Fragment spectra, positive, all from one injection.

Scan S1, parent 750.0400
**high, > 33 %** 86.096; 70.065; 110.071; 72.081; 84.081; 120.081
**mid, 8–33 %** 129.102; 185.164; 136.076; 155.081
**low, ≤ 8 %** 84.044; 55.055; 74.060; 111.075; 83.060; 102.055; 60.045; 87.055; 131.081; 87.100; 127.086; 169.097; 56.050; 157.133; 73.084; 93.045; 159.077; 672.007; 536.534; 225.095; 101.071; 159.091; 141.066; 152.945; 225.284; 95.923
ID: Small ions: 136.076 C8H10NO+, 129.102 C6H13N2O+, 120.081 C8H10N+, 110.071 C5H8N3+, 102.055 C4H8NO2+, 86.096 C5H12N+, 84.081 C5H10N+, 84.044 C4H6NO+, 83.060 C4H7N2+, 74.060 C3H8NO+, 72.081 C4H10N+, 70.065 C4H8N+, 55.055 C4H7+. RT 4.5 min.

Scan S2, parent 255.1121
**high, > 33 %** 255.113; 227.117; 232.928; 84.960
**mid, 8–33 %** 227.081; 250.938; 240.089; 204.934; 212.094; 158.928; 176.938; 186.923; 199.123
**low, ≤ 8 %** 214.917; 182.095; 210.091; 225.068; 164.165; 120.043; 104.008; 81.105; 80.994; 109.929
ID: The ion is C15H15N2O2+. This scan alone may not settle the call. RT 4.3 min.

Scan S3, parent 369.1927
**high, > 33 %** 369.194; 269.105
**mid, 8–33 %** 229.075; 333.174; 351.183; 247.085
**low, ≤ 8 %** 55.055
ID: Mass differences fit H2O to 351.183. Small ions: 55.055 C4H7+. RT 4.4 min.

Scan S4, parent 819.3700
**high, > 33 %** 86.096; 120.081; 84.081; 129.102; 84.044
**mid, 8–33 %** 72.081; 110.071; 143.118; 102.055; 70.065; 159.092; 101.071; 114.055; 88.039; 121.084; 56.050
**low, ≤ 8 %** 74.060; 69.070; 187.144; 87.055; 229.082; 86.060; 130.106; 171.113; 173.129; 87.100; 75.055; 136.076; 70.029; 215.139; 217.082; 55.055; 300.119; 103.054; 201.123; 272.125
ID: Small ions: 159.092 C10H11N2+, 143.118 C7H15N2O+, 129.102 C6H13N2O+, 120.081 C8H10N+, 114.055 C5H8NO2+, 110.071 C5H8N3+, 102.055 C4H8NO2+, 101.071 C4H9N2O+, 88.039 C3H6NO2+, 87.055 C3H7N2O+, 86.096 C5H12N+, 86.060 C4H8NO+, 84.081 C5H10N+, 84.044 C4H6NO+, 74.060 C3H8NO+, 72.081 C4H10N+, 70.065 C4H8N+, 69.070 C5H9+, 56.050 C3H6N+. RT 4.2 min.

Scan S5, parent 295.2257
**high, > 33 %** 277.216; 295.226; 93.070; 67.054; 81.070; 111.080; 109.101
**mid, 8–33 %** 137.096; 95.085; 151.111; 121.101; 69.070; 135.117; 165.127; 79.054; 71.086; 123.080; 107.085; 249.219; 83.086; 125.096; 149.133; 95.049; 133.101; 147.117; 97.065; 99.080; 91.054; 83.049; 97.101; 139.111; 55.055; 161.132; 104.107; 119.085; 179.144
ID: Likely formula C18H30O3 ([M+H]+, ion C18H31O3+). Estimated probability 0.96. RT 4.4 min.
Peaks: m/z 55.055 C4H7+; m/z 67.054 C5H7+; m/z 69.070 C5H9+; m/z 71.086 C5H11+; m/z 79.054 C6H7+; m/z 81.070 C6H9+; m/z 83.049 C5H7O+; m/z 83.086 C6H11+; m/z 91.054 C7H7+; m/z 93.070 C7H9+; m/z 95.049 C6H7O+; m/z 95.085 C7H11+; m/z 97.065 C6H9O+ (loss of C12H22O2); m/z 97.101 C7H13+ (loss of C11H18O3); m/z 99.080 C6H11O+ (loss of C12H20O2); m/z 107.085 C8H11+ (loss of C10H20O3); m/z 109.101 C8H13+ (loss of C10H18O3); m/z 111.080 C7H11O+ (loss of C11H20O2); m/z 119.085 C9H11+ (loss of C9H20O3); m/z 121.101 C9H13+ (loss of C9H18O3); m/z 123.080 C8H11O+ (loss of C10H20O2); m/z 125.096 C8H13O+ (loss of C10H18O2); m/z 133.101 C10H13+ (loss of C8H18O3); m/z 135.117 C10H15+ (loss of C8H16O3); m/z 137.096 C9H13O+ (loss of C9H18O2); m/z 139.111 C9H15O+ (loss of C9H16O2); m/z 147.117 C11H15+ (loss of C7H16O3); m/z 149.133 C11H17+ (loss of C7H14O3); m/z 151.111 C10H15O+ (loss of C8H16O2); m/z 161.132 C12H17+ (loss of C6H14O3); m/z 165.127 C11H17O+ (loss of C7H14O2); m/z 179.144 C12H19O+ (loss of C6H12O2); m/z 277.216 C18H29O2+ (loss of H2O); m/z 295.226 C18H31O3+ precursor

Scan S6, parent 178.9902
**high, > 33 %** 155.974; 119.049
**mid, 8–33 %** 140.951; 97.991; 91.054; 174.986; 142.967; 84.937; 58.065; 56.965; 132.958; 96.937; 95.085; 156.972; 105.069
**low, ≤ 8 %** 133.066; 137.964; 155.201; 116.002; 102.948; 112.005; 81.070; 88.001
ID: Likely inorganic or metal-containing ion. Estimated probability 0.80. RT 4.5 min.

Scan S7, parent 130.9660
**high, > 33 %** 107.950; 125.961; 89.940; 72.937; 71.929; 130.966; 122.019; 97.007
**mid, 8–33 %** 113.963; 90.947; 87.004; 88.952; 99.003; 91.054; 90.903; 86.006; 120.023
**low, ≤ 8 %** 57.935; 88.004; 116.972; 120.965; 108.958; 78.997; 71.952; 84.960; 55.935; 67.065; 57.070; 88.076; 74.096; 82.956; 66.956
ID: Probably not a sample metabolite as such: iron adduct ion, FeC2H5NO2+. Estimated probability 0.97. RT 4.5 min.

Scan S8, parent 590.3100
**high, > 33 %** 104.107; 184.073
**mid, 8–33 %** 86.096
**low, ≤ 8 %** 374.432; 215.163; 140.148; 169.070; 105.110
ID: Tentative composition C28H49NO10P+. Estimated probability 0.75. RT 4.5 min.
Peaks: m/z 86.096 C5H12N+; m/z 104.107 C5H14NO+; m/z 184.073 C5H15NO4P+; m/z 215.163 C12H23O3+

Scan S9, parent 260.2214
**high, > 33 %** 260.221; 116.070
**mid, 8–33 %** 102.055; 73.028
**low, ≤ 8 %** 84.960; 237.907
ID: [M+H]+ of C14H29NO3; probably CCCCCCCCCCNC(C(=O)O)C(C)O or a near isomer. Estimated probability 0.74. RT 4.4 min.
Peaks: m/z 73.028 C3H5O2+ (loss of C11H25NO); m/z 102.055 C4H8NO2+ (loss of C10H22O); m/z 116.070 C5H10NO2+ (loss of C9H20O); m/z 260.221 C14H30NO3+ precursor
Structure candidates for C14H29NO3 [M+H]+, most likely first: CCCCCCCCCCNC(C(=O)O)C(C)O: 42%; CCCCCCCCC(C)NC(C(=O)O)C(C)O: 4%; none of these: 54%

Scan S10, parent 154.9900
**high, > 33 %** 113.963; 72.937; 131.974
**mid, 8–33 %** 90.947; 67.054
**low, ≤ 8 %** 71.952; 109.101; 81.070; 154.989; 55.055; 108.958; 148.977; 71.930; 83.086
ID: Likely inorganic or metal-containing ion. Estimated probability 0.80. RT 4.2 min.

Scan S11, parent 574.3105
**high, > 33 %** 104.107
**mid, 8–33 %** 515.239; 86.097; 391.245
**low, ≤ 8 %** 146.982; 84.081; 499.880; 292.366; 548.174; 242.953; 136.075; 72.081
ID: Tentatively the lipid LPC 18:2;O2 (C26H50NO9P, [M+Na]+). Estimated probability 0.79. RT 4.3 min.
Peaks: m/z 86.097 C5H12N+; m/z 104.107 C5H14NO+; m/z 146.982 C2H5NaO4P+; m/z 391.245 C21H36NaO5+ (loss of C5H14NO4P); m/z 515.239 C23H41NaO9P+ (loss of C3H9N)

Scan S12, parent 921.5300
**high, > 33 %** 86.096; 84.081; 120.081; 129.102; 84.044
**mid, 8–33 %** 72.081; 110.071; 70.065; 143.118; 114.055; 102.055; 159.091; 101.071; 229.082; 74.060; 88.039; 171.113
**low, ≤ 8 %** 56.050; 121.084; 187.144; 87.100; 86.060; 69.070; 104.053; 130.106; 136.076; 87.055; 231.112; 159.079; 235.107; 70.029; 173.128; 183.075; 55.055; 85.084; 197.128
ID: Small ions: 171.113 C8H15N2O2+, 159.091 C10H11N2+, 143.118 C7H15N2O+, 129.102 C6H13N2O+, 120.081 C8H10N+, 114.055 C5H8NO2+, 110.071 C5H8N3+, 102.055 C4H8NO2+, 101.071 C4H9N2O+, 88.039 C3H6NO2+, 86.096 C5H12N+, 86.060 C4H8NO+, 84.081 C5H10N+, 84.044 C4H6NO+, 74.060 C3H8NO+, 72.081 C4H10N+, 70.065 C4H8N+, 69.070 C5H9+, 56.050 C3H6N+. RT 4.3 min.

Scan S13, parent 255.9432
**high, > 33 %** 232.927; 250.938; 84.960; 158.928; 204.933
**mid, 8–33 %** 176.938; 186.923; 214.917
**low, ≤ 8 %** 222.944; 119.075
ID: Likely inorganic or metal-containing ion. Estimated probability 0.80. RT 4.5 min.

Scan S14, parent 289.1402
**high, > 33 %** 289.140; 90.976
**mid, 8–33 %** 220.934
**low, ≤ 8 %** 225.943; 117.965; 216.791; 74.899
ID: Tentative composition C15H22NaO4+. This scan alone may not settle the call. RT 4.3 min.

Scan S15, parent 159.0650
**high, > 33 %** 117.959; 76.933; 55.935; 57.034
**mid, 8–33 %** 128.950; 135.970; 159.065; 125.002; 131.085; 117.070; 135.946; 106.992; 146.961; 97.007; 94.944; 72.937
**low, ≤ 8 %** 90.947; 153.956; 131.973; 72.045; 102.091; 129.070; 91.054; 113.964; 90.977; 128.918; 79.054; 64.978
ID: Tentative composition C7H11O4+. This scan alone may not settle the call. Much of the strong signal is not assigned to this ion. RT 4.3 min.

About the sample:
Organism or sample type: Mus musculus
Mass spectrometer: Q Exactive
Preparation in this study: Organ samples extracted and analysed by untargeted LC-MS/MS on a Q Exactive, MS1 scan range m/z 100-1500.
Run details: sex: female; material: heart
Dataset: ABX 3D Mouse Plates 22-28
Tags: 3DMouse
MassIVE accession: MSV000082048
